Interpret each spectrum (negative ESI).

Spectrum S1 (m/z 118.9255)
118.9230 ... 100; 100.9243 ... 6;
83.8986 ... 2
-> Likely inorganic or metal-containing ion. A better scan would help confirm this. (p = 0.78) The spectrum may be mixed. Retention time: 642 s. CE 21.5.

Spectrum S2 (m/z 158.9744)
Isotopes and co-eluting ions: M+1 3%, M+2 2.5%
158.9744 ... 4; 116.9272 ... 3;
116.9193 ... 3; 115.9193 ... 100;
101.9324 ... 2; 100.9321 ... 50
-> Likely inorganic or metal-containing ion. (p = 0.80). Retention time: 641 s. CE 21.5.

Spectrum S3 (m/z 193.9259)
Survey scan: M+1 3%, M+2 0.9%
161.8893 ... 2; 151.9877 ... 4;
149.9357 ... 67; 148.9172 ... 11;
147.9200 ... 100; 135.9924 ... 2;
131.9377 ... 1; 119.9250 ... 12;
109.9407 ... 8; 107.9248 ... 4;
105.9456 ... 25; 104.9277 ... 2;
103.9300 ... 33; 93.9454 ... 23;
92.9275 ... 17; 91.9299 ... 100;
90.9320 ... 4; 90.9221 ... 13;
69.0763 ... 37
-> Likely inorganic or metal-containing ion. (p = 0.80). Retention time: 643 s. CE 21.5.

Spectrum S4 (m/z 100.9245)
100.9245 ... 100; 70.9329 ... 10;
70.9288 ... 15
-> Likely inorganic or metal-containing ion. A better scan would help confirm this. (p = 0.78) The spectrum may be mixed. Retention time: 640 s. CE 21.5.

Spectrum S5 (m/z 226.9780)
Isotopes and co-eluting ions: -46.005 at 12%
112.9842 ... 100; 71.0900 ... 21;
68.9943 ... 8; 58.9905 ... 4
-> Likely inorganic or metal-containing ion. A better scan would help confirm this. (p = 0.78). Retention time: 641 s. CE 21.5.

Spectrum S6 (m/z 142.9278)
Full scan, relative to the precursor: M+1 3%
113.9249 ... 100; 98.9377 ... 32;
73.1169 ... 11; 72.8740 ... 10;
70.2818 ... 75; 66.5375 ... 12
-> Likely inorganic or metal-containing ion. A better scan would help confirm this. (p = 0.78). Retention time: 641 s. CE 21.5.

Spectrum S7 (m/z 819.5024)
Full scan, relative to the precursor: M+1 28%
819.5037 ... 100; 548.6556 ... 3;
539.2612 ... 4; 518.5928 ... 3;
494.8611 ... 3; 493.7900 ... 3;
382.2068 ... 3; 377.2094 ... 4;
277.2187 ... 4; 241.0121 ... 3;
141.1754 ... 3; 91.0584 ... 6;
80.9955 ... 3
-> Tentative composition C42H76O13P-. A better scan would help confirm this. Retention time: 621 s. CE 21.5.

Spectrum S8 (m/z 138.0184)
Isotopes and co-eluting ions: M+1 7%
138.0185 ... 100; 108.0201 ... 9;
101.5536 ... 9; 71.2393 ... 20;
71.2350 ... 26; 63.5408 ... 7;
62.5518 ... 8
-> Likely inorganic or metal-containing ion. A better scan would help confirm this. (p = 0.78). Retention time: 626 s. CE 21.5.

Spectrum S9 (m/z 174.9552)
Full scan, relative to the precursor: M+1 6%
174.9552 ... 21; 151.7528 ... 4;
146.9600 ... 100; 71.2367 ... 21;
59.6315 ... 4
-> Likely inorganic or metal-containing ion. A better scan would help confirm this. (p = 0.78). Retention time: 637 s. CE 21.5.

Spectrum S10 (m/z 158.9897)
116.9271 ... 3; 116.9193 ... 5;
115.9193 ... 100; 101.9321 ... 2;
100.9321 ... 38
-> Likely inorganic or metal-containing ion. (p = 0.80) The spectrum may be mixed. Retention time: 641 s. CE 21.5.

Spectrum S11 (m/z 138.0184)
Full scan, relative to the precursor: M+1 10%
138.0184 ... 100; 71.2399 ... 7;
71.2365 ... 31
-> Likely inorganic or metal-containing ion. A better scan would help confirm this. (p = 0.78). Retention time: 637 s. CE 21.5.

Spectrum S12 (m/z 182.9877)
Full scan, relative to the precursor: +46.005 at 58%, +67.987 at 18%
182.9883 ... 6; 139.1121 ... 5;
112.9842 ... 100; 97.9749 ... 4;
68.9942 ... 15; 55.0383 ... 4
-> Likely inorganic or metal-containing ion. (p = 0.80). Retention time: 641 s. CE 21.5.

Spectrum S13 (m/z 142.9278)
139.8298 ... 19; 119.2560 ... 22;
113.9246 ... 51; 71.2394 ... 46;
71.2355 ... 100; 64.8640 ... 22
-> Likely inorganic or metal-containing ion. A better scan would help confirm this. (p = 0.78) The spectrum may be mixed. Retention time: 631 s. CE 21.5.

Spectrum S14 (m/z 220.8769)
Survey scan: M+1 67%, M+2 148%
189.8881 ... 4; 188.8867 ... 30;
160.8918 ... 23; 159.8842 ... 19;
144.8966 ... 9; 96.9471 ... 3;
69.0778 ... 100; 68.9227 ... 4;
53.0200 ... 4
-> Likely inorganic or metal-containing ion. (p = 0.80). Retention time: 632 s. CE 21.5.

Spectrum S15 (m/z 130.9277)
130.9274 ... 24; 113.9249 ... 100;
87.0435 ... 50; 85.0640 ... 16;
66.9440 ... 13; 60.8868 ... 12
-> Likely inorganic or metal-containing ion. A better scan would help confirm this. (p = 0.78) The spectrum may be mixed. Retention time: 642 s. CE 21.5.

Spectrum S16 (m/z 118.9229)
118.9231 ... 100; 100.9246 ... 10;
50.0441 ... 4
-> Likely inorganic or metal-containing ion. A better scan would help confirm this. (p = 0.78) The spectrum may be mixed. Retention time: 639 s. CE 21.5.

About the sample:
Sample origin: Solanum lycopersicum
Acquired on: Thermo Q Exactive Plus Orbitrap
Preparation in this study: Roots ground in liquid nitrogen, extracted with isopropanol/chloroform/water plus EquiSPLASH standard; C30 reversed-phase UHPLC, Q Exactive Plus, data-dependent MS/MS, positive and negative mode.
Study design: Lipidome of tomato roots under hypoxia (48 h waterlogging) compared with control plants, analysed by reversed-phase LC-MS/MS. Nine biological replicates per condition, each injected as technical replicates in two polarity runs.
Sample: treatment: control (no waterlogging); material: roots; method: C30 reversed phase, negative mode; extract: isopropanol/chloroform/methanol lipid extraction; strain: Moneymaker
Title: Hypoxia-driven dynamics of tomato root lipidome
